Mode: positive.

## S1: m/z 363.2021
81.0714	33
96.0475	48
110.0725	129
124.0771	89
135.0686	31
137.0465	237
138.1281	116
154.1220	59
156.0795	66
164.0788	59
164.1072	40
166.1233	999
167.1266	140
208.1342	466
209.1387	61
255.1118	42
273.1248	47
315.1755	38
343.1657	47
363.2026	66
Low-mass fragments fit 138.1281 C9H16N+, 137.0465 C5H5N4O+, 124.0771 C7H10NO+. No formula scored well. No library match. tR 218 s.

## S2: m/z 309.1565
110.0744	50
122.0616	46	C7H8NO+ (loss of C7H13N3O3)
137.0459	999	C5H5N4O+ (loss of C9H16O3)
138.0530	69
140.0852	90
153.0419	53	C5H5N4O2+ (loss of C9H16O2)
154.0719	48
202.1129	59
272.1597	53
293.1820	128
Best ion formula, uncertain: C14H21N4O4+. (p = 0.62). tR 227 s.

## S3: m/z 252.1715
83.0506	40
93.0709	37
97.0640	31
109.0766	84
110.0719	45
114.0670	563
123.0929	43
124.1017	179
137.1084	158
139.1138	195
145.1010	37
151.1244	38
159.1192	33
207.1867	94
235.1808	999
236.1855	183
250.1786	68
Low-mass fragments fit 137.1084 C8H13N2+, 109.0766 C6H9N2+. No formula scored well. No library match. tR 232 s.

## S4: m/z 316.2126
110.0712	32
111.0797	33
149.0612	64	C9H9O2+ (loss of C7H21NO3)
196.1336	72	C11H18NO2+ (loss of C5H12O3)
210.1489	121
241.0996	32
252.1961	770	C15H26NO2+ (loss of CH2O2 + H2O)
253.1993	130
254.1954	33
270.2073	999	C15H28NO3+ (loss of CH2O2)
271.2116	127
C16H30NO5+; most likely C16H29NO5 as [M+H]+. No structure assigned. Class: Carboxylic acids and derivatives. (p = 0.89). tR 235 s.

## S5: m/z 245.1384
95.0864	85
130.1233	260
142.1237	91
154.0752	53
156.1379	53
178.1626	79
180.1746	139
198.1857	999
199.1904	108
Low-mass fragments fit 142.1237 C8H16NO+, 95.0864 C7H11+. No formula scored well. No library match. tR 237 s.

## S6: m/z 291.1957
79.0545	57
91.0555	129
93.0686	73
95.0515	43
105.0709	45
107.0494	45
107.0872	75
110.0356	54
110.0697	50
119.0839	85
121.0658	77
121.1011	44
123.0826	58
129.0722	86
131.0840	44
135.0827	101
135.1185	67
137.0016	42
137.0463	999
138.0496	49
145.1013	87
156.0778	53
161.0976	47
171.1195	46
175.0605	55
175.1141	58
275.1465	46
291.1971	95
Best ion formula, uncertain: C18H27O3+. Some main peaks are unassigned, so the spectrum may be mixed. tR 251 s.

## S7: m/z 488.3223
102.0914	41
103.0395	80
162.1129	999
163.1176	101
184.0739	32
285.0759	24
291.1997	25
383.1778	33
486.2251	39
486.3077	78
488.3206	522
Low-mass fragments fit 103.0395 C4H7O3+. Ranked ion formulas (unconfirmed): C25H46NO8+ (66% of fragment height). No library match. tR 252 s.

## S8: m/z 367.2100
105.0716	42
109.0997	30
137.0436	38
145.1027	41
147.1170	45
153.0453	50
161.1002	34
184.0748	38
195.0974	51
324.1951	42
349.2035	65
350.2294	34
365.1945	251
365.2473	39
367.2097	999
Best ion formula, uncertain: C18H32NaO6+. tR 256 s.

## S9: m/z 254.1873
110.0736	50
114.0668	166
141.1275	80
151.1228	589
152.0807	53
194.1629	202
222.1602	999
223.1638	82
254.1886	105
Best ion formula, uncertain: C13H24N3O2+. This spectrum alone may not be enough to confirm it. tR 266 s.

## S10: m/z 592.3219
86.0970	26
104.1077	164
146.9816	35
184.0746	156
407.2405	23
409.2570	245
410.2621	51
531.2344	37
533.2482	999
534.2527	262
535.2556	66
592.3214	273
The ion is C26H52NNaO10P+. This ion alone may not settle the call. tR 273 s.

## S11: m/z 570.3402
86.0974	24
104.1079	235	C5H14NO+
125.0004	35
184.0741	999	C5H15NO4P+
185.0779	66
258.1105	36
412.2102	99	C17H35NO8P+ (loss of C9H18O2)
452.2414	59	C20H39NO8P+ (loss of C6H14O2)
516.3079	28
534.3187	85
535.3236	31
552.3303	117	C26H51NO9P+ (loss of H2O)
553.3333	37
570.3405	141	precursor
A weak lead: LPC 18:1;O3, C26H52NO10P, [M+H]+. (p = 0.93). tR 274 s.

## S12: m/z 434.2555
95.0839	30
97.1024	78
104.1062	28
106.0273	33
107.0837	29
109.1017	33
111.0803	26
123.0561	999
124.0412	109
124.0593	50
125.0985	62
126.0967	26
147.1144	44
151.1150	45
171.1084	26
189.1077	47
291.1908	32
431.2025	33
Low-mass fragments fit 123.0561 C6H7N2O+, 97.1024 C7H13+. No formula scored well. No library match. tR 277 s.

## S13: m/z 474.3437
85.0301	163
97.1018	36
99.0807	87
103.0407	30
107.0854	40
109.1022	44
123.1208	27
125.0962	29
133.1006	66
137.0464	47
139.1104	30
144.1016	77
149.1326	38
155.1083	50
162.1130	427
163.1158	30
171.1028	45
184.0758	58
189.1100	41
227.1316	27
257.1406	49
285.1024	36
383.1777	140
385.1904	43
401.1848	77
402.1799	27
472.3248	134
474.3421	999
Low-mass fragments fit 171.1028 C9H15O3+, 155.1083 C9H15O2+, 149.1326 C11H17+, 137.0464 C5H5N4O+, 109.1022 C8H13+, 107.0854 C8H11+, 97.1018 C7H13+. No formula scored well. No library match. tR 277 s.

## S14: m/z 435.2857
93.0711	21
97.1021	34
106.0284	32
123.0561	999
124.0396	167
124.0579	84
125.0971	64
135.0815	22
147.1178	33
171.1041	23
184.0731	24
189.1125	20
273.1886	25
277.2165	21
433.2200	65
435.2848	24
Low-mass fragments fit 125.0971 C8H13O+, 123.0561 C6H7N2O+. No formula scored well. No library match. tR 279 s.

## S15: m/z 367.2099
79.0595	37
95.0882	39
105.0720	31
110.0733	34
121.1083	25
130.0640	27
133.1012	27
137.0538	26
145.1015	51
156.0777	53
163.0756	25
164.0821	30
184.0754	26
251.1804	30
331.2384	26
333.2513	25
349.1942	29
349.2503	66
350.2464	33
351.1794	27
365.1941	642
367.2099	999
Best ion formula, uncertain: C18H32NaO6+. This scan alone may not settle the call. tR 281 s.

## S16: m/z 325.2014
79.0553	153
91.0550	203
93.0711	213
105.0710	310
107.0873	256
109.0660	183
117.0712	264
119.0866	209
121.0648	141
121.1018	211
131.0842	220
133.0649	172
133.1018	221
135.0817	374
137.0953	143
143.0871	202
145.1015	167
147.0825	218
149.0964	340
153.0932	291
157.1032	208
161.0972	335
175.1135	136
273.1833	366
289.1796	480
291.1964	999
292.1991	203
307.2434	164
Best ion formula, uncertain: C18H29O5+. tR 285 s.

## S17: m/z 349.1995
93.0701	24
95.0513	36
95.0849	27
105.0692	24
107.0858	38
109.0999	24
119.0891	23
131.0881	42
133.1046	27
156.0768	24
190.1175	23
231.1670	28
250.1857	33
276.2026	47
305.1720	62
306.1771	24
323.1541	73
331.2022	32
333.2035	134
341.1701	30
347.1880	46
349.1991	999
Best ion formula, uncertain: C18H30NaO5+. This scan alone may not settle the call. tR 286 s.

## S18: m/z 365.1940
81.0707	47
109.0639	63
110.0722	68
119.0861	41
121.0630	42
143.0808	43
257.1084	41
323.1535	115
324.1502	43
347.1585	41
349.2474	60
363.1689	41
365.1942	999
Best ion formula, uncertain: C18H30NaO6+. This scan alone may not settle the call. tR 286 s.

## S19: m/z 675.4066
347.1832	428	C18H28NaO5+
348.1876	96
349.1992	999	C18H30NaO5+
350.2022	209
351.2141	537	C27H27+
352.2177	95
Best ion formula, uncertain: C36H60NaO10+. (p = 0.67). tR 295 s.

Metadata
Source given for the study: food metagenome
Acquired on: maXis
Method: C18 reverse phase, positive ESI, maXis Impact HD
Extract: ethanol-water
Material: food
Data set: GFOP - Food - Plate1-26;28
